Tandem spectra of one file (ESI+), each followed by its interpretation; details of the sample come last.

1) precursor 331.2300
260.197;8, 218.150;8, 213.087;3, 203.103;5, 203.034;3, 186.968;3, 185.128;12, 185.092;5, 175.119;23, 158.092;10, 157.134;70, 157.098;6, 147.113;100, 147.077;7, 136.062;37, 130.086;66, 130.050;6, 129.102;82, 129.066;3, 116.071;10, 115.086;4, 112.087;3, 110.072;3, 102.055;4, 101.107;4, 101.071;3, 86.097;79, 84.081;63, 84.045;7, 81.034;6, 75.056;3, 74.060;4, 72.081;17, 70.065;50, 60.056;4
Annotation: Small ions: 147.113 C6H15N2O2+, 130.086 C6H12NO2+, 130.050 C5H8NO3+, 116.071 C5H10NO2+, 86.097 C5H12N+, 84.081 C5H10N+, 84.045 C4H6NO+, 81.034 C5H5O+, 72.081 C4H10N+, 70.065 C4H8N+. Commonly read as 86.097 (leucine or isoleucine immonium), 84.081 (lysine or pipecolate immonium), 70.065 (proline immonium), though other structures fit. Observed at 0.3 min.

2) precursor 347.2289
347.231;54 (precursor), 248.161;6 (C10H22N3O4+ (loss of C5H9NO)), 234.145;5 (C9H20N3O4+), 203.103;5 (C8H15N2O4+), 201.124;15 (C9H17N2O3+), 201.087;11 (C8H13N2O4+), 175.119;20 (C6H15N4O2+), 173.129;94 (C8H17N2O2+), 173.093;15 (C7H13N2O3+), 158.092;9 (C6H12N3O2+), 155.082;9 (C7H11N2O2+), 147.113;100 (C6H15N2O2+), 147.077;12 (C5H11N2O3+), 143.118;5 (C7H15N2O+), 137.066;12, 136.062;64, 130.086;77 (C6H12NO2+), 130.050;8 (C5H8NO3+), 129.102;74, 129.066;6 (C5H9N2O2+), 128.107;9 (C7H14NO+), 120.066;6 (C4H10NO3+), 116.071;7 (C5H10NO2+), 110.071;6 (C5H8N3+), 102.055;13 (C4H8NO2+), 101.071;12 (C4H9N2O+), 90.055;6 (C3H8NO2+), 87.056;9 (C3H7N2O+), 86.097;32 (C5H12N+), 84.081;78 (C5H10N+), 84.045;17 (C4H6NO+), 81.034;14 (C5H5O+), 74.060;7 (C3H8NO+), 72.081;34 (C4H10N+), 70.065;29 (C4H8N+), 60.045;7 (C2H6NO+)
Annotation: Tentatively serylisoleucyllysine, CCC(C)C(NC(=O)C(N)CO)C(=O)NC(CCCCN)C(=O)O or a related isomer (C15H30N4O5, [M+H]+). Class: Polypeptides. Estimated probability 0.52. Observed at 0.3 min.
Ranked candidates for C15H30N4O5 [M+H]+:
isoleucylseryllysine, CCC(C)C(N)C(=O)NC(CO)C(=O)NC(CCCCN)C(=O)O 0.13
Leu-Ser-Lys, CC(C)CC(N)C(=O)NC(CO)C(=O)NC(CCCCN)C(=O)O 0.09
serylisoleucyllysine, CCC(C)C(NC(=O)C(N)CO)C(=O)NC(CCCCN)C(=O)O 0.06
serylleucyllysine, CC(C)CC(NC(=O)C(N)CO)C(=O)NC(CCCCN)C(=O)O 0.05
not listed 0.67

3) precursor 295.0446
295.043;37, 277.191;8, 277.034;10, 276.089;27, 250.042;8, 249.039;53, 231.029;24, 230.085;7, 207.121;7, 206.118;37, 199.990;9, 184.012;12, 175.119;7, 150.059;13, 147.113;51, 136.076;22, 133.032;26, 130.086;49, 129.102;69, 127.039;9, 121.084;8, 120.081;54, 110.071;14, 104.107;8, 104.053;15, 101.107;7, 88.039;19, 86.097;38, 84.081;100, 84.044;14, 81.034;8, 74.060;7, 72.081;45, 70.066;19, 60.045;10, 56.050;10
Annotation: Precursor loses CH2O2 to 249.039, CH2O2 + H2O to 231.029. Small ions: 127.039 C6H7O3+, 110.071 C5H8N3+, 88.039 C3H6NO2+, 86.097 C5H12N+, 84.081 C5H10N+, 84.044 C4H6NO+, 81.034 C5H5O+, 74.060 C3H8NO+, 72.081 C4H10N+, 70.066 C4H8N+, 60.045 C2H6NO+, 56.050 C3H6N+. Commonly read as 86.097 (leucine or isoleucine immonium), 84.081 (lysine or pipecolate immonium), 70.066 (proline immonium), though other structures fit. Observed at 0.3 min.

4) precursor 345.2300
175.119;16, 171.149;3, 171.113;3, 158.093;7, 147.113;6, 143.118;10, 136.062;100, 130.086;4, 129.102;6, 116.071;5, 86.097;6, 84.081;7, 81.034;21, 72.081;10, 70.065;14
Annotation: Small ions: 158.093 C6H12N3O2+, 147.113 C6H15N2O2+, 143.118 C7H15N2O+, 136.062 C5H6N5+, 116.071 C5H10NO2+, 86.097 C5H12N+, 84.081 C5H10N+, 81.034 C5H5O+, 72.081 C4H10N+, 70.065 C4H8N+. Commonly read as 136.062 (protonated adenine), though other structures fit. Observed at 0.3 min.

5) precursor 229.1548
229.155;100 (precursor), 201.124;1 (C9H17N2O3+ (loss of C2H4)), 190.963;1, 186.106;1, 184.116;1, 183.113;15 (C9H15N2O2+ (loss of C2H6O)), 182.129;2, 172.953;3, 170.081;2 (C8H12NO3+ (loss of C3H9N)), 155.118;2 (C8H15N2O+ (loss of C3H6O2)), 154.942;1, 142.086;18 (C7H12NO2+ (loss of C4H9NO)), 138.091;2 (C8H12NO+ (loss of C3H9NO2)), 129.102;2, 127.033;2, 126.092;1, 124.076;2 (C7H10NO+), 118.086;9 (C5H12NO2+), 114.091;1, 114.055;1 (C5H8NO2+), 112.051;2, 110.072;1, 102.055;1 (C4H8NO2+), 100.076;5 (C5H10NO+), 86.097;5 (C5H12N+), 84.081;3 (C5H10N+), 84.045;13 (C4H6NO+), 83.061;6 (C4H7N2+), 72.081;20 (C4H10N+), 70.065;10 (C4H8N+ pyrrolinium (proline/pyrrolidine immonium)), 60.081;4 (C3H10N+ protonated trimethylamine), 58.066;2 (C3H8N+)
Annotation: [M]+ of C11H21N2O3, probably Tmap, CC(C(=O)N1CCCC1C(=O)[O-])[N+](C)(C)C. Class: Carboxylic acids and derivatives. Estimated probability 0.72. Observed at 0.3 min.
Ranked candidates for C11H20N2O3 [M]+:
Tmap, CC(C(=O)N1CCCC1C(=O)[O-])[N+](C)(C)C 0.72
not listed 0.28

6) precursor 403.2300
403.230;68 (precursor), 386.202;6, 288.203;83 (C12H26N5O3+), 271.177;7 (C12H23N4O3+), 246.181;7 (C11H24N3O3+), 229.119;5 (C10H17N2O4+), 218.150;7 (C9H20N3O3+), 201.124;41 (C9H17N2O3+), 200.139;7 (C9H18N3O2+), 187.108;13 (C8H15N2O3+), 183.113;8 (C9H15N2O2+), 175.119;100 (C6H15N4O2+), 158.092;28 (C6H12N3O2+), 157.133;6 (C8H17N2O+), 157.097;9 (C7H13N2O2+), 156.113;7 (C7H14N3O+), 147.113;36 (C6H15N2O2+), 141.102;5 (C7H13N2O+), 130.097;7 (C5H12N3O+), 130.086;23 (C6H12NO2+), 129.102;61, 126.092;9 (C7H12NO+), 116.071;26 (C5H10NO2+), 115.087;12 (C5H11N2O+), 113.071;5 (C5H9N2O+), 112.087;12 (C5H10N3+), 110.071;7 (C5H8N3+), 101.071;7 (C4H9N2O+), 88.039;6 (C3H6NO2+), 87.056;5 (C3H7N2O+), 86.097;65 (C5H12N+), 84.081;44 (C5H10N+), 84.044;6 (C4H6NO+), 72.081;57 (C4H10N+), 70.065;50 (C4H8N+), 60.056;18
Annotation: C16H31N6O6+; most likely C16H30N6O6 as [M+H]+. No structure assigned. Class: Polypeptides. Estimated probability 1.00. Observed at 0.3 min.
Ranked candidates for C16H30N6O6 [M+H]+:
aspartylleucylarginine, CC(C)CC(NC(=O)C(N)CC(=O)O)C(=O)NC(CCCN=C(N)N)C(=O)O 0.30
Asp-Ile-Arg, CCC(C)C(NC(=O)C(N)CC(=O)O)C(=O)NC(CCCN=C(N)N)C(=O)O 0.25
not listed 0.45

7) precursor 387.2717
387.272;100 (precursor), 371.229;3, 370.245;5 (C17H32N5O4+ (loss of NH3)), 352.234;5 (C17H30N5O3+ (loss of H2O + NH3)), 271.177;5 (C12H23N4O3+), 257.161;6 (C11H21N4O3+), 244.130;4 (C10H18N3O4+), 224.140;3, 214.154;3, 213.160;9 (C11H21N2O2+), 197.128;5 (C10H17N2O2+), 196.145;7 (C10H18N3O+), 185.165;30 (C10H21N2O+), 176.123;4, 175.119;88 (C6H15N4O2+), 158.093;15 (C6H12N3O2+), 156.113;5 (C7H14N3O+), 147.113;8 (C6H15N2O2+), 147.077;7 (C5H11N2O3+), 142.098;6 (C6H12N3O+), 130.098;5 (C5H12N3O+), 130.086;7 (C6H12NO2+), 130.050;4 (C5H8NO3+), 129.102;13, 129.066;3, 116.071;15 (C5H10NO2+), 115.087;6 (C5H11N2O+), 112.087;6 (C5H10N3+), 110.071;5 (C5H8N3+), 101.071;4 (C4H9N2O+), 86.097;54 (C5H12N+), 84.081;14 (C5H10N+), 84.045;5 (C4H6NO+), 72.081;30 (C4H10N+), 70.065;30 (C4H8N+), 60.056;13
Annotation: Tentatively isoleucylvalylarginine, CCC(C)C(N)C(=O)NC(C(=O)NC(CCCN=C(N)N)C(=O)O)C(C)C or a related isomer (C17H34N6O4, [M+H]+). Estimated probability 0.52. Observed at 0.4 min.
Ranked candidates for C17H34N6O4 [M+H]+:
isoleucylvalylarginine, CCC(C)C(N)C(=O)NC(C(=O)NC(CCCN=C(N)N)C(=O)O)C(C)C 0.19
leucylvalylarginine, CC(C)CC(N)C(=O)NC(C(=O)NC(CCCNC(=N)N)C(=O)O)C(C)C 0.08
valylleucylarginine, CC(C)CC(NC(=O)C(N)C(C)C)C(=O)NC(CCCN=C(N)N)C(=O)O 0.05
VIR, CCC(C)C(NC(=O)C(N)C(C)C)C(=O)NC(CCCN=C(N)N)C(=O)O 0.05
not listed 0.63

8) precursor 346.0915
175.119;7, 171.149;6, 158.093;3, 147.113;4, 143.118;5 (C7H15N2O+), 136.062;100 (C5H6N5+), 129.102;5, 116.071;3, 86.097;7 (C5H12N+), 84.081;5 (C5H10N+), 81.034;20 (C5H5O+), 72.081;13 (C4H10N+), 70.065;9 (C4H8N+)
Annotation: Tentatively COP(=O)(O)OCC1OC(n2cnc3c(N)ncnc32)CC1O or a related isomer (C11H16N5O6P, [M+H]+). Estimated probability 0.51. Observed at 0.4 min.
Ranked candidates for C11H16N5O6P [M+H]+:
COP(=O)(O)OCC1OC(n2cnc3c(N)ncnc32)CC1O 0.14
COC1CC(n2cnc3c(N)ncnc32)OC1COP(=O)(O)O 0.13
not listed 0.73

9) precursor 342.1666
342.166;4 (precursor), 227.103;52 (C10H15N2O4+), 199.108;46 (C9H15N2O3+), 156.077;3, 116.071;21 (C5H10NO2+), 110.071;5 (C5H8N3+), 70.065;100 (C4H8N+)
Annotation: [M+H]+ of C15H23N3O6; probably Pro-Glu-Pro, O=C(O)CCC(NC(=O)C1CCCN1)C(=O)N1CCCC1C(=O)O or a near isomer. Class: Polypeptides. Estimated probability 0.73. Observed at 0.4 min.
Ranked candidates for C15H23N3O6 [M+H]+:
Pro-Glu-Pro, O=C(O)CCC(NC(=O)C1CCCN1)C(=O)N1CCCC1C(=O)O 0.73
not listed 0.27

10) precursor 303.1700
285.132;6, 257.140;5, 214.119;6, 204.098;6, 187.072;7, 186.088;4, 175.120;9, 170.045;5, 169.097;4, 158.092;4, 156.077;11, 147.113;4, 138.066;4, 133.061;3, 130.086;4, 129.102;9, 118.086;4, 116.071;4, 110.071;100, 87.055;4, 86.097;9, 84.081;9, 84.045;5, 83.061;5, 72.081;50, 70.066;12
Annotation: Small ions: 110.071 C5H8N3+, 86.097 C5H12N+, 84.081 C5H10N+, 84.045 C4H6NO+, 72.081 C4H10N+, 70.066 C4H8N+. Commonly read as 110.071 (histidine immonium), though other structures fit. Observed at 0.4 min.

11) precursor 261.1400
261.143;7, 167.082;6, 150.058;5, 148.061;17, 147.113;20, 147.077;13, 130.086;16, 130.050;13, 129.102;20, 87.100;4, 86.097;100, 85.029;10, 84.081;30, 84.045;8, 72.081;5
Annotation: Small ions: 147.113 C6H15N2O2+, 130.086 C6H12NO2+, 86.097 C5H12N+, 84.081 C5H10N+, 84.045 C4H6NO+. Commonly read as 86.097 (leucine or isoleucine immonium), 84.081 (lysine or pipecolate immonium), though other structures fit. Observed at 0.4 min.

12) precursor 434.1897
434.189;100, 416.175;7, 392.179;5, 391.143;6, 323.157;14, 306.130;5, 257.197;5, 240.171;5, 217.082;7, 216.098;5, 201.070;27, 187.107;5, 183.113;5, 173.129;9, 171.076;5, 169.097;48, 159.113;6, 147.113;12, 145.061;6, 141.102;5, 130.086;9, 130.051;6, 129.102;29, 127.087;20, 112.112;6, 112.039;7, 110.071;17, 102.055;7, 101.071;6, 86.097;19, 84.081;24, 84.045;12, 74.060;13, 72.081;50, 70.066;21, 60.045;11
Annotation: Tentative formulas, best first: C25H28N3O2S+, score 0.28. Precursor loses C2H2O to 392.179. Small ions: 173.129 C8H17N2O2+, 171.076 C7H11N2O3+, 169.097 C8H13N2O2+, 147.113 C6H15N2O2+, 145.061 C5H9N2O3+, 130.086 C6H12NO2+, 130.051 C5H8NO3+, 127.087 C6H11N2O+, 112.112 C7H14N+, 112.039 C5H6NO2+, 110.071 C5H8N3+, 102.055 C4H8NO2+, 101.071 C4H9N2O+, 86.097 C5H12N+, 84.081 C5H10N+, 84.045 C4H6NO+, 74.060 C3H8NO+, 72.081 C4H10N+, 70.066 C4H8N+, 60.045 C2H6NO+. Commonly read as 110.071 (histidine immonium), 86.097 (leucine or isoleucine immonium), 84.081 (lysine or pipecolate immonium), though other structures fit. Observed at 0.4 min.

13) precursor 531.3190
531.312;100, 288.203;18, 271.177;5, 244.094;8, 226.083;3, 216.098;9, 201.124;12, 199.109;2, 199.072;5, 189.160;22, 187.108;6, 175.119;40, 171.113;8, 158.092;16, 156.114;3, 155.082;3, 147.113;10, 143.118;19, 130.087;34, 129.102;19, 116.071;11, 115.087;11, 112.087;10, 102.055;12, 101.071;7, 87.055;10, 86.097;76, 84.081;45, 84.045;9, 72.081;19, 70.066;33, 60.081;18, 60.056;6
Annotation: Tentative formulas, best first: C28H43N4O6+, score 0.08. Small ions: 171.113 C8H15N2O2+, 158.092 C6H12N3O2+, 147.113 C6H15N2O2+, 143.118 C7H15N2O+, 130.087 C6H12NO2+, 116.071 C5H10NO2+, 115.087 C5H11N2O+, 112.087 C5H10N3+, 102.055 C4H8NO2+, 101.071 C4H9N2O+, 87.055 C3H7N2O+, 86.097 C5H12N+, 84.081 C5H10N+, 84.045 C4H6NO+, 72.081 C4H10N+, 70.066 C4H8N+, 60.081 C3H10N+. Commonly read as 86.097 (leucine or isoleucine immonium), 84.081 (lysine or pipecolate immonium), 70.066 (proline immonium), though other structures fit. Observed at 0.4 min.

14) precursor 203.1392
157.076;4, 145.050;5, 130.086;3, 129.139;4 (C7H17N2+ (loss of C2H2O3)), 129.102;4, 112.112;4 (C7H14N+ (loss of C2H5NO3)), 86.097;100 (C5H12N+), 85.029;36 (C4H5O2+), 84.081;7 (C5H10N+), 70.065;8 (C4H8N+), 60.081;6 (C3H10N+)
Annotation: C9H19N2O3+; most likely C9H18N2O3 as [M+H]+. No structure assigned. Class: Carboxylic acids and derivatives. Estimated probability 0.79. Observed at 0.4 min.

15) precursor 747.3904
747.386;14 (precursor), 535.236;10 (C20H35N6O11+), 448.207;4, 389.133;5, 373.173;14, 345.181;4, 274.103;21 (C10H16N3O6+), 269.186;4, 262.140;35 (C10H20N3O5+), 245.113;5 (C10H17N2O5+), 245.078;13, 244.130;12 (C10H18N3O4+), 240.134;4, 227.067;8, 226.118;21 (C10H16N3O3+), 217.082;4, 213.160;22 (C11H21N2O2+), 209.093;9 (C10H13N2O3+), 201.124;4 (C9H17N2O3+), 187.071;19 (C7H11N2O4+), 185.165;67 (C10H21N2O+), 159.077;4 (C6H11N2O3+), 147.113;45 (C6H15N2O2+), 145.061;21 (C5H9N2O3+), 141.066;5 (C6H9N2O2+), 130.086;42 (C6H12NO2+), 130.050;10 (C5H8NO3+), 129.102;79, 117.066;9 (C4H9N2O2+), 102.055;31 (C4H8NO2+), 101.107;8 (C5H13N2+), 86.097;100 (C5H12N+), 84.081;64 (C5H10N+), 84.045;9 (C4H6NO+), 72.081;85 (C4H10N+), 70.066;5 (C4H8N+)
Annotation: Tentatively CC(C)CC(NC(=O)C(N)C(C)C)C(=O)NC(CO)C(=O)NCC(=O)NC(CCC(=O)O)C(=O)NC(CC(=O)O)C(=O)NC(CCCCN)C(=O)O or a related isomer (C31H54N8O13, [M+H]+). Estimated probability 0.52. Observed at 0.4 min.
Ranked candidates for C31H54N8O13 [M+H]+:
CC(C)CC(NC(=O)C(N)C(C)C)C(=O)NC(CO)C(=O)NCC(=O)NC(CCC(=O)O)C(=O)NC(CC(=O)O)C(=O)NC(CCCCN)C(=O)O 0.33
not listed 0.67

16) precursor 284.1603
284.161;6 (precursor), 187.108;23 (C8H15N2O3+ (loss of C5H7NO)), 182.082;15 (C9H12NO3+), 169.097;50 (C8H13N2O2+), 165.055;8 (C9H9O3+), 156.077;5 (C6H10N3O2+), 152.057;4, 141.102;61 (C7H13N2O+), 136.076;16 (C8H10NO+), 129.102;4, 120.081;7 (C8H10N+), 116.071;56 (C5H10NO2+), 110.071;27 (C5H8N3+), 86.097;7 (C5H12N+), 84.081;9 (C5H10N+), 84.045;5 (C4H6NO+), 83.061;4 (C4H7N2+), 74.060;33 (C3H8NO+), 72.081;7 (C4H10N+), 70.066;100 (C4H8N+), 56.050;5 (C3H6N+)
Annotation: Tentatively Pro-Ala-Pro, CC(NC(=O)C1CCCN1)C(=O)N1CCCC1C(=O)O or a related isomer (C13H21N3O4, [M+H]+). Class: Polypeptides. Estimated probability 0.66. Observed at 0.4 min.
Ranked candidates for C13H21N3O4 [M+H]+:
Pro-Ala-Pro, CC(NC(=O)C1CCCN1)C(=O)N1CCCC1C(=O)O 0.66
not listed 0.34

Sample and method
Organism or sample type: Mus musculus
Acquired on: Q Exactive
Sample: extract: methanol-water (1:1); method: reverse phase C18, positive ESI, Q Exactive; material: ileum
Data set: ABX 3D Mouse Plates 1-16
